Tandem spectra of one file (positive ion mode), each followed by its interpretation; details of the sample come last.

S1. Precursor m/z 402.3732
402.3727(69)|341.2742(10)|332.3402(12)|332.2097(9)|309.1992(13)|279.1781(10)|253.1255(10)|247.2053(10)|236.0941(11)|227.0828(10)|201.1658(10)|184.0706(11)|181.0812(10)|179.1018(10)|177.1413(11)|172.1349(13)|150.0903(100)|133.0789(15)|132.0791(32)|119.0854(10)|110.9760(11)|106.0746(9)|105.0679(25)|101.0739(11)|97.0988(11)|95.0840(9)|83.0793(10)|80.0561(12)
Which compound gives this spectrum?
Ion formula probably C27H48NO+. Much of the strong signal is not assigned to this ion. It comes off at 11.0 min.

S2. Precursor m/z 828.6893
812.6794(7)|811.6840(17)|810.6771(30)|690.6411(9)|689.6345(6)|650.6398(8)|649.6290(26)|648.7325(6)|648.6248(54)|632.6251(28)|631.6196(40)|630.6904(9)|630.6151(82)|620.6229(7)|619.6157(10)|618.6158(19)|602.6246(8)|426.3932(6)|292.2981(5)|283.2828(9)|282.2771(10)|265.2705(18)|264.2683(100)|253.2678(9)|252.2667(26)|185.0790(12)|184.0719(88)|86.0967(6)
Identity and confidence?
Neutral losses: H2O to 810.6771, C6H12O6 to 648.6248. By mass alone: 86.0967 C5H12N+. It comes off at 11.5 min.

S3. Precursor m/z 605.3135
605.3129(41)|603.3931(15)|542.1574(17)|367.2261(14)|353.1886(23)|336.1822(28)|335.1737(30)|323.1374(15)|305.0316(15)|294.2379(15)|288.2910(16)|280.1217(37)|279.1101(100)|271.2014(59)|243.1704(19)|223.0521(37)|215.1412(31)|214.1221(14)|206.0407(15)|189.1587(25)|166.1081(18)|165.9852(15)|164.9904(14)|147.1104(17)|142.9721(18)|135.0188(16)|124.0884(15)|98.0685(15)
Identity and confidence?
Tentatively Bis (2,4-di-tert-butylphenyl) pentaerythritol diphosphite, CC(C)(C)c1ccc(OP2OCC3(CO2)COP(Oc2ccc(C(C)(C)C)cc2C(C)(C)C)OC3)c(C(C)(C)C)c1 (C33H50O6P2, [M+H]+). It comes off at 11.5 min.

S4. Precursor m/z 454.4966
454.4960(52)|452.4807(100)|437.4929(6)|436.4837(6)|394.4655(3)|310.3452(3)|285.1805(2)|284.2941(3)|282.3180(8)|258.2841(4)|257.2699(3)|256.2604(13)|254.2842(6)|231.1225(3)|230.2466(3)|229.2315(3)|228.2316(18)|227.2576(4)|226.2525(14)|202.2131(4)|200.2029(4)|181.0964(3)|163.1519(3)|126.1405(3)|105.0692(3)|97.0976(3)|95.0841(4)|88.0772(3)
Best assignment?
Ion C30H64NO+, likely [M+H]+ of C30H63NO; structure open. It comes off at 11.7 min.

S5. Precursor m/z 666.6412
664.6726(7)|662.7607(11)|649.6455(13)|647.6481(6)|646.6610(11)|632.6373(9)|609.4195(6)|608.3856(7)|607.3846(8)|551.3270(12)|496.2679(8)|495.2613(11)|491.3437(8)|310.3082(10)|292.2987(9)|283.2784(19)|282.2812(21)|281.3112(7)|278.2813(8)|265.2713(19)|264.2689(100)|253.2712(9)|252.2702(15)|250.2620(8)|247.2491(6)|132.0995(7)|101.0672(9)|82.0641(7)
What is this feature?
Likely the lipid Cer 42:1;O3 (C42H83NO4, [M+H]+). It comes off at 11.0 min.

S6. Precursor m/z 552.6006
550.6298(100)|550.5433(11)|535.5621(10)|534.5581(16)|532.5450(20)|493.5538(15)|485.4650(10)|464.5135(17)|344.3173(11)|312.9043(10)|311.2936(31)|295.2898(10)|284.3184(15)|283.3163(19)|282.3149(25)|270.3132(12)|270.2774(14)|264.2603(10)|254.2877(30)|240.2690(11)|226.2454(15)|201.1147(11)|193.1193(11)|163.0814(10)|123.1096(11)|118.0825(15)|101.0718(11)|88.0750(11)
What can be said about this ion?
By mass alone: 101.0718 C4H9N2O+, 88.0750 C4H10NO+. It comes off at 11.7 min.

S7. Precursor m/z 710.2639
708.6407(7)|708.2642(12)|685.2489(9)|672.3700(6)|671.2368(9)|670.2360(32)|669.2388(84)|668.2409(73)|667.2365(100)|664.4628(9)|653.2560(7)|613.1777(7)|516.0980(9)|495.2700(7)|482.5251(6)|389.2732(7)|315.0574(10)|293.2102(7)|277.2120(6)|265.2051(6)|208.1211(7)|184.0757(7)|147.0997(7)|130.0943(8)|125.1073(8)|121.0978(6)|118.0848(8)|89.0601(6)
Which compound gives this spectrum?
By mass alone: 125.1073 C7H13N2+, 89.0601 C4H9O2+. It comes off at 11.4 min.

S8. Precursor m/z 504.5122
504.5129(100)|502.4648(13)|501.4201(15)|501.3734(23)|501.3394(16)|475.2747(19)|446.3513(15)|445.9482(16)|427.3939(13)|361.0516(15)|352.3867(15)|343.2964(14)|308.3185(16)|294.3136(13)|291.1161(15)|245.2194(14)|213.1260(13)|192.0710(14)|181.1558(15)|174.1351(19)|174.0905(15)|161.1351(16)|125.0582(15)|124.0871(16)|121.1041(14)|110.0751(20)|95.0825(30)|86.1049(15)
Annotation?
Ion formula probably C32H67NNaO+. Another ion of the same compound would help confirm this. Much of the strong signal is not assigned to this ion. It comes off at 11.5 min.

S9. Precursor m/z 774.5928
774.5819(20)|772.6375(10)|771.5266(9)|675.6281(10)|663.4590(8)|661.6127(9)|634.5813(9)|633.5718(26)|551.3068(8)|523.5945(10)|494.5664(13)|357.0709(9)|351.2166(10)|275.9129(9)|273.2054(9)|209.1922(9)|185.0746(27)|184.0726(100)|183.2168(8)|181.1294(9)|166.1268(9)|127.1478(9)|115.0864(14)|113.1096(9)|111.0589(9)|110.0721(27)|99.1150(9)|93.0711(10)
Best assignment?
Neutral losses: C2H8NO4P to 633.5718. By mass alone: 127.1478 C9H19+, 115.0864 C5H11N2O+. It comes off at 11.0 min.

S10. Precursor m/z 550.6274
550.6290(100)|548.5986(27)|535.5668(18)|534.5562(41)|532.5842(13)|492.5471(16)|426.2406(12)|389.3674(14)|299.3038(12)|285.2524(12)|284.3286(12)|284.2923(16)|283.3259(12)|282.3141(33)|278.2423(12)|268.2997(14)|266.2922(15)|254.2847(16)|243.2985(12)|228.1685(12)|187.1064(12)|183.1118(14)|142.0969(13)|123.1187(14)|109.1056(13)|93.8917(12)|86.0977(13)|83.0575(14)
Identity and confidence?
Ion formula probably C38H80N+. This scan alone may not settle the call. Much of the strong signal is not assigned to this ion. It comes off at 11.3 min.

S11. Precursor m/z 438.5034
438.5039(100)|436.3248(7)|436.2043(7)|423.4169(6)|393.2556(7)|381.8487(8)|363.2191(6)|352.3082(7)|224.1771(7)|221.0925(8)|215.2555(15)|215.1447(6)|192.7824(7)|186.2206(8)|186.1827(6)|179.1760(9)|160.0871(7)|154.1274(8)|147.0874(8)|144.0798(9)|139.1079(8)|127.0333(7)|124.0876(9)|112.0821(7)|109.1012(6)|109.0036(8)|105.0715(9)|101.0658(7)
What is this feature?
Ion formula probably C30H64N+. This scan alone may not settle the call. It comes off at 11.0 min.

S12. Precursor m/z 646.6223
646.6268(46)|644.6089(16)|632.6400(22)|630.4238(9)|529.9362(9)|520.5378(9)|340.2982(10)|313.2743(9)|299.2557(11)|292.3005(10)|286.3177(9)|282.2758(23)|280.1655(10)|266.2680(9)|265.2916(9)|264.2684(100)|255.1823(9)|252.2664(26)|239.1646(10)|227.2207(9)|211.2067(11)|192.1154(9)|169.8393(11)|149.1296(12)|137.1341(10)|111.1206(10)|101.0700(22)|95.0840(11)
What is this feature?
By mass alone: 101.0700 C4H9N2O+. Formula candidates: C44H81NNa+ (score 0.15, explains 43%). It comes off at 11.5 min.

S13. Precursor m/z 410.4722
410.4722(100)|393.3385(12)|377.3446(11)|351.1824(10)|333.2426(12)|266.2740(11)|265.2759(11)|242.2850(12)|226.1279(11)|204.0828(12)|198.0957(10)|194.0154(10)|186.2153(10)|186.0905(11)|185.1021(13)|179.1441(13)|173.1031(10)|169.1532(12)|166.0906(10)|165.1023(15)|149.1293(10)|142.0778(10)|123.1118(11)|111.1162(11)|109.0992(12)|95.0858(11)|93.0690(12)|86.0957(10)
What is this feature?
Ion formula probably C28H60N+. This scan alone may not settle the call. Much of the strong signal is not assigned to this ion. It comes off at 11.1 min.

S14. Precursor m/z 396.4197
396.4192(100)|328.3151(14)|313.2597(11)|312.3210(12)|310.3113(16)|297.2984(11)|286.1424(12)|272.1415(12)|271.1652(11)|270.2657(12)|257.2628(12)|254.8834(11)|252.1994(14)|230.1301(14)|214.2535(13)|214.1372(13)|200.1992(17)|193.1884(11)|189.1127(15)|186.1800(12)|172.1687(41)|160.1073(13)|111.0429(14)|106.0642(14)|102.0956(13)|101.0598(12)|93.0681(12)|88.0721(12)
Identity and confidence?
Ion formula probably C26H54NO+. Much of the strong signal is not assigned to this ion. It comes off at 11.6 min.

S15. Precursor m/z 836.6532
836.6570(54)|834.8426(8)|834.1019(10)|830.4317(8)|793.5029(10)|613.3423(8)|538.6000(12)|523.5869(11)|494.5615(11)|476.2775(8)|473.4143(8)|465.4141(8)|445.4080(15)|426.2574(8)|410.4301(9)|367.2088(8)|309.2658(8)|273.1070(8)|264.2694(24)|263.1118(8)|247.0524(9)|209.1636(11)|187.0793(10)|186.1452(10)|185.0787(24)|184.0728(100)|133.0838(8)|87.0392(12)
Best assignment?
Ion formula probably C49H91NO7P+. Class: Glycerophospholipids. It comes off at 11.8 min.
Peak assignments: 184.0728 = C5H15NO4P+; 264.2694 = C18H34N+; 476.2775 = C23H43NO7P+; 836.6570 = C49H91NO7P+ (precursor)

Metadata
Species named by the depositors: Pseudomonas aeruginosa group
Instrument: maXis
This injection: material: sputum culture in artificial CF medium; setting: pH 6.5
Project: WinCF pH Experiments
